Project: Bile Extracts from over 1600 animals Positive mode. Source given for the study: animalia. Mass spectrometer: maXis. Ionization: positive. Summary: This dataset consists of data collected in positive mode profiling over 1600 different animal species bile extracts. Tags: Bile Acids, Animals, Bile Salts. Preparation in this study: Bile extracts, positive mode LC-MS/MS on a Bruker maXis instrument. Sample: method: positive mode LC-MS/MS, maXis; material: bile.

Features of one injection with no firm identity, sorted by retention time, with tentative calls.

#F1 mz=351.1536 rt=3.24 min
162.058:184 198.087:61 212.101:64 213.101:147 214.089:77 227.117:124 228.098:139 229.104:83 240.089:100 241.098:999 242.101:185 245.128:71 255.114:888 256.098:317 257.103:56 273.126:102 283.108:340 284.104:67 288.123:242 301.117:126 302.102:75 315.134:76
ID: Ion formula probably C17H23N2O6+. Confidence 0.62.
Assigned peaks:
  m/z 240.089 C11H14NO5+
  m/z 241.098 C14H13N2O2+
  m/z 245.128 C14H17N2O2+
  m/z 255.114 C15H15N2O2+ (C2H8O4 lost)
  m/z 256.098 C15H14NO3+ (C2H9NO3 lost)
  m/z 273.126 C15H17N2O3+ (C2H6O3 lost)
  m/z 283.108 C16H15N2O3+ (CH8O3 lost)
  m/z 288.123 C16H18NO4+ (CH5NO2 lost)
  m/z 301.117 C16H17N2O4+ (CH6O2 lost)
  m/z 302.102 C16H16NO5+ (CH7NO lost)
  m/z 315.134 C17H19N2O4+ (2 H2O lost)

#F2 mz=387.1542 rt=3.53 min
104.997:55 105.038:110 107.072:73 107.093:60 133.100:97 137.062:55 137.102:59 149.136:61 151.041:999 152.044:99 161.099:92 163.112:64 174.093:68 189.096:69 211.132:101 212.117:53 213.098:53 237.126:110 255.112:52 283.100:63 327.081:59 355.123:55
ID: Ion formula probably C18H24N2NaO6+. Another ion of the same compound would help confirm this. Confidence 0.75.
Assigned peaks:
  m/z 107.072 C4H11O3+
  m/z 151.041 C8H7O3+
  m/z 163.112 C11H15O+
  m/z 174.093 C11H12NO+
  m/z 255.112 C13H16N2NaO2+

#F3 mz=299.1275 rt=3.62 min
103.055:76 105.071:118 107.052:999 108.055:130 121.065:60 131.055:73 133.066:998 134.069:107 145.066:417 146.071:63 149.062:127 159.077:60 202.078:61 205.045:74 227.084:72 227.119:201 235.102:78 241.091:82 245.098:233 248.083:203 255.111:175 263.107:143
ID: [M+H]+ of C18H18O4, probably Enterolactone, O=C1OCC(Cc2cccc(O)c2)C1Cc1cccc(O)c1. Likely class: Furanoid lignans. Confidence 0.86.
Assigned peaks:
  m/z 103.055 C8H7+
  m/z 105.071 C8H9+
  m/z 121.065 C8H9O+
  m/z 133.066 C9H9O+
  m/z 145.066 C10H9O+
  m/z 149.062 C9H9O2+
  m/z 227.084 C18H11+ (H8O4 lost)
  m/z 245.098 C18H13O+ (3 H2O lost)
  m/z 263.107 C18H15O2+ (2 H2O lost)
Chance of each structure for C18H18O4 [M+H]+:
  Enterolactone, O=C1OCC(Cc2cccc(O)c2)C1Cc1cccc(O)c1 (0.86)
  something else (0.14)

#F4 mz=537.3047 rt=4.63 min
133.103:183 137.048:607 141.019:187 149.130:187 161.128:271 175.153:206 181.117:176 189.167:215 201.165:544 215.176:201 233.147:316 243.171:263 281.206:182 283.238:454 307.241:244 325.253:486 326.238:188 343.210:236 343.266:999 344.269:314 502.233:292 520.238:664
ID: The ion is C29H45O9+. Some main peaks are unassigned, so the spectrum may be mixed.

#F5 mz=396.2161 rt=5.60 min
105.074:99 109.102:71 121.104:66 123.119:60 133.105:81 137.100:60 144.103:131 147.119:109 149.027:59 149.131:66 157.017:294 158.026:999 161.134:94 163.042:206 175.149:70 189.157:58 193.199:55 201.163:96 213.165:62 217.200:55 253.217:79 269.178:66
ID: Fragments with one fitting formula: 161.134 C12H17+, 109.102 C8H13+.

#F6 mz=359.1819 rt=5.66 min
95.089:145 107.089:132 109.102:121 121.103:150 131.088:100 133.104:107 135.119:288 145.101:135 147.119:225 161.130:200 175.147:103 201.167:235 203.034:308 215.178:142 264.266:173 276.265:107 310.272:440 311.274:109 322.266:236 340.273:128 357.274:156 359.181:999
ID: Fragments with one fitting formula: 135.119 C10H15+, 121.103 C9H13+, 109.102 C8H13+.

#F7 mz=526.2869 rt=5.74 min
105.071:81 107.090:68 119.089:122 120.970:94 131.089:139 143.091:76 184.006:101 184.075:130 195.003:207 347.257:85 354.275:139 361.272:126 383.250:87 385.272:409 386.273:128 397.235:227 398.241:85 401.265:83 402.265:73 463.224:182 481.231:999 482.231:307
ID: Ion formula probably C27H45NO7P+.

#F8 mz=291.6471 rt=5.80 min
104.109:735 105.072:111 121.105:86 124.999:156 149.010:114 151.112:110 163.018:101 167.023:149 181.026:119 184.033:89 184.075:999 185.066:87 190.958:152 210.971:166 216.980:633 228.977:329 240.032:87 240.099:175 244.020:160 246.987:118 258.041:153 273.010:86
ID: No confident match or formula.
